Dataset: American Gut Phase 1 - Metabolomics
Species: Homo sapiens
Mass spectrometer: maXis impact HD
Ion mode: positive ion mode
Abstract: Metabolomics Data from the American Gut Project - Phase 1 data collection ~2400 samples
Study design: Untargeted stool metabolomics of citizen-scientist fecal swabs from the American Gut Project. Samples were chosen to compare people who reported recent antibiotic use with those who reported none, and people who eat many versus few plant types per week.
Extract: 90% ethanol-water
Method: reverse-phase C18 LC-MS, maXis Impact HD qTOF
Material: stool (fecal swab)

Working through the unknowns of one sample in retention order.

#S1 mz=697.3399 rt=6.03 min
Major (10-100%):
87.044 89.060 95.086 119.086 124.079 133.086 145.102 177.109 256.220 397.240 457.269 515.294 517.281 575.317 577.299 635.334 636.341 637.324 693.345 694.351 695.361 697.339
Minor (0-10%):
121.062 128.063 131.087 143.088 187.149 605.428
Ion formula probably C33H54NaO14+. A better scan would help confirm this.

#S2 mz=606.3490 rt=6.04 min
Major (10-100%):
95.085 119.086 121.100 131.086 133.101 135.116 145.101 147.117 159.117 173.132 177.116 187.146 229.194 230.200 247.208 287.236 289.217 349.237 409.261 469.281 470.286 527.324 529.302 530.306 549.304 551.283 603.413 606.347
Ion formula probably C29H52NO12+. A better scan would help confirm this.
Peak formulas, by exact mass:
95.085 C7H11+
119.086 C9H11+
121.100 C9H13+
131.086 C10H11+
135.116 C10H15+
145.101 C11H13+
147.117 C11H15+
159.117 C12H15+
173.132 C13H17+
229.194 C17H25+
287.236 C20H31O+
289.217 C19H29O2+
349.237 C21H33O4+
409.261 C26H35NO3+•
529.302 C27H45O10+ (C2H7NO2 lost)
606.347 precursor

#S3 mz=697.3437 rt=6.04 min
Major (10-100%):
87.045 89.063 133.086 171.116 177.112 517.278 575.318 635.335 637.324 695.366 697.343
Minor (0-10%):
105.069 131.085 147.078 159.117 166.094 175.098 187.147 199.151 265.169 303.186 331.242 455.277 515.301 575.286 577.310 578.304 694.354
Ion formula probably C33H54NaO14+. A better scan would help confirm this.
Peak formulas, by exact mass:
87.045 C4H7O2+
105.069 C8H9+
131.085 C10H11+
147.078 C8H12NaO+
159.117 C12H15+
171.116 C13H15+
187.147 C14H19+
331.242 C25H31+
455.277 C26H40NaO5+
515.301 C30H43O7+
517.278 C27H42NaO8+
575.286 C31H43O10+
635.335 C32H52NaO11+ (CH2O3 lost)
637.324 C33H49O12+ (H5NaO2 lost)
697.343 precursor

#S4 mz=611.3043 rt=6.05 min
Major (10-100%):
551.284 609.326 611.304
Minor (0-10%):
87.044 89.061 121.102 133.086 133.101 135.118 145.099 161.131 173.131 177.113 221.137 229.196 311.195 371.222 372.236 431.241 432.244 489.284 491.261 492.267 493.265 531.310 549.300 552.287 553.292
Ion formula probably C29H48NaO12+. A better scan would help confirm this.
Peak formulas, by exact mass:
87.044 C4H7O2+
161.131 C12H17+
173.131 C13H17+
221.137 C10H21O5+
431.241 C23H36NaO6+
549.300 C28H46NaO9+ (CH2O3 lost)
611.304 precursor

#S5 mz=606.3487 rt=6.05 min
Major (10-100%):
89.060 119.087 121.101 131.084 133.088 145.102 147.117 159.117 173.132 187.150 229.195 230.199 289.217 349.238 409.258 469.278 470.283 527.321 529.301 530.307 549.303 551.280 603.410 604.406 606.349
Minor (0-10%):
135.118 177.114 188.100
Ion formula probably C29H52NO12+. A better scan would help confirm this.
Peak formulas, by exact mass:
89.060 C4H9O2+
121.101 C9H13+
131.084 C10H11+
147.117 C11H15+
159.117 C12H15+
173.132 C13H17+
229.195 C17H25+
289.217 C19H29O2+
349.238 C21H33O4+
409.258 C23H37O6+
469.278 C25H41O8+
527.321 C28H47O9+ (CH5NO3 lost)
529.301 C27H45O10+ (C2H7NO2 lost)
606.349 precursor

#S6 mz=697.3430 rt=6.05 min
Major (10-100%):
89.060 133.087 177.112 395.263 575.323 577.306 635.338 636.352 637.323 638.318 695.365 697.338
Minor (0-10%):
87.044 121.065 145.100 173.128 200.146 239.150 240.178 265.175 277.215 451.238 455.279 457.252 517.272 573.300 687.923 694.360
Ion formula probably C33H54NaO14+. A better scan would help confirm this.

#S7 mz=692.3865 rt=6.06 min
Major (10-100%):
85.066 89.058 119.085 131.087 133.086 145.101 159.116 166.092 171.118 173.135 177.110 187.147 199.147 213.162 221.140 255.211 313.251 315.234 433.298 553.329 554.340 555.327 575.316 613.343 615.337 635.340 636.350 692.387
Ion formula probably C33H58NO14+. A better scan would help confirm this.

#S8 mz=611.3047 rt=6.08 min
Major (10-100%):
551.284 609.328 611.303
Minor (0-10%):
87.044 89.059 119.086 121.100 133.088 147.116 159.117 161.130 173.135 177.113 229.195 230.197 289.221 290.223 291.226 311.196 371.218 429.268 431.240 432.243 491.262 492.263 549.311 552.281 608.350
Ion formula probably C29H48NaO12+. A better scan would help confirm this.
Peak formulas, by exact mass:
87.044 C4H7O2+
89.059 C4H9O2+
119.086 C9H11+
121.100 C9H13+
147.116 C11H15+
159.117 C12H15+
229.195 C17H25+
311.196 C19H28NaO2+
371.218 C21H32NaO4+
429.268 C19H41O10+
431.240 C23H36NaO6+
611.303 precursor

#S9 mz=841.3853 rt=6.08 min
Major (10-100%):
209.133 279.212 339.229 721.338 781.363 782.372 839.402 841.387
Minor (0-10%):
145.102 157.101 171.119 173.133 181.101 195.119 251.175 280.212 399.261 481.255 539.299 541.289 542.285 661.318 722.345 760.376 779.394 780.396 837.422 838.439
Ion formula probably C39H62NaO18+. This ion alone may not settle the call.
Peak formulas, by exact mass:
145.102 C11H13+
157.101 C12H13+
181.101 C14H13+
209.133 C16H17+
339.229 C21H32NaO2+
481.255 C27H38NaO6+
542.285 C29H43NaO8+•
661.318 C33H50NaO12+
841.387 precursor

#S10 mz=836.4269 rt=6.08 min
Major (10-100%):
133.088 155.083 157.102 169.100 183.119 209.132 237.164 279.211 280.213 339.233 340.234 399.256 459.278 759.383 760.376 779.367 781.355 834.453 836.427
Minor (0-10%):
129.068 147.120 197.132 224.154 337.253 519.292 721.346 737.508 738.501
Ion formula probably C39H66NO18+. A better scan would help confirm this.
Peak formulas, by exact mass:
157.102 C12H13+
169.100 C13H13+
197.132 C15H17+
209.132 C16H17+
237.164 C18H21+
279.211 C21H27+
337.253 C24H33O+
339.233 C23H31O2+
459.278 C20H43O11+
519.292 C29H43O8+
721.346 C37H53O14+
759.383 C33H61NO18+•
760.376 C36H58NO16+ (C3H8O2 lost)
779.367 C36H59O18+ (C3H7N lost)
836.427 precursor

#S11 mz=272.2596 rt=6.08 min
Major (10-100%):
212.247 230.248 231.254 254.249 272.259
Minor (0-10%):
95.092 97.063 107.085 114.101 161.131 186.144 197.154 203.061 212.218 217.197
Ion formula C16H34NO2+; adduct and structure open. A better scan would help confirm this.
Peak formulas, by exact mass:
107.085 C8H11+
230.248 C14H32NO+ (C2H2O lost)
254.249 C16H32NO+ (H2O lost)
272.259 precursor

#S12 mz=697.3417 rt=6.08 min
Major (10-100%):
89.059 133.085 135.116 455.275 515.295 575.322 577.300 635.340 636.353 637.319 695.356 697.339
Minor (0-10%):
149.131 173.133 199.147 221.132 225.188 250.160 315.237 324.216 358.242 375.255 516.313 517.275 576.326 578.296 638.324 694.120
Ion formula probably C33H54NaO14+. A better scan would help confirm this.
Peak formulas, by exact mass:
89.059 C4H9O2+
135.116 C10H15+
149.131 C11H17+
173.133 C13H17+
199.147 C15H19+
221.132 C17H17+
455.275 C26H40NaO5+
515.295 C28H44NaO7+
517.275 C27H42NaO8+
575.322 C32H47O9+
635.340 C32H52NaO11+ (CH2O3 lost)
637.319 C31H50NaO12+ (C2H4O2 lost)
697.339 precursor

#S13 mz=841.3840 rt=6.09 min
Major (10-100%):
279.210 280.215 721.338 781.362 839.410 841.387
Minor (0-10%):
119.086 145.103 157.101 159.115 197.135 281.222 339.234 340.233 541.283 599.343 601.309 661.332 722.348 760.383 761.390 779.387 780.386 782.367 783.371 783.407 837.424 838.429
Ion formula probably C39H62NaO18+. This ion alone may not settle the call.
Peak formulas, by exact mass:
157.101 C12H13+
279.210 C21H27+
599.343 C31H51O11+
601.309 C26H49O15+
780.386 C38H61NaO15+•
783.371 C37H60NaO16+ (C2H2O2 lost)
841.387 precursor

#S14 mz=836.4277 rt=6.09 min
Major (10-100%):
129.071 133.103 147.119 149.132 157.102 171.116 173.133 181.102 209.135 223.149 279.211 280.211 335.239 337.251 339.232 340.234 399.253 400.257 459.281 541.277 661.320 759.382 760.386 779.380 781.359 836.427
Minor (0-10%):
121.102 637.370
Ion formula probably C39H66NO18+. A better scan would help confirm this.
Peak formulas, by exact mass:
149.132 C11H17+
157.102 C12H13+
171.116 C13H15+
173.133 C13H17+
181.102 C14H13+
223.149 C17H19+
279.211 C21H27+
280.211 C13H30NO5+
337.251 C24H33O+
339.232 C23H31O2+
399.253 C25H35O4+
459.281 C20H43O11+
637.370 C38H53O8+
759.382 C37H59O16+ (C2H7NO2 lost)
836.427 precursor

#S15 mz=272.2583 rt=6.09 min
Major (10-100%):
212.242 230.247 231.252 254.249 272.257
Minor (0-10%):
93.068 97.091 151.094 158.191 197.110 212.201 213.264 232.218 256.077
Ion formula C16H34NO2+; adduct and structure open. A better scan would help confirm this.
Peak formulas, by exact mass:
158.191 C10H24N+
212.201 C13H26NO+ (C3H8O lost)
230.247 C14H32NO+ (C2H2O lost)
272.257 precursor
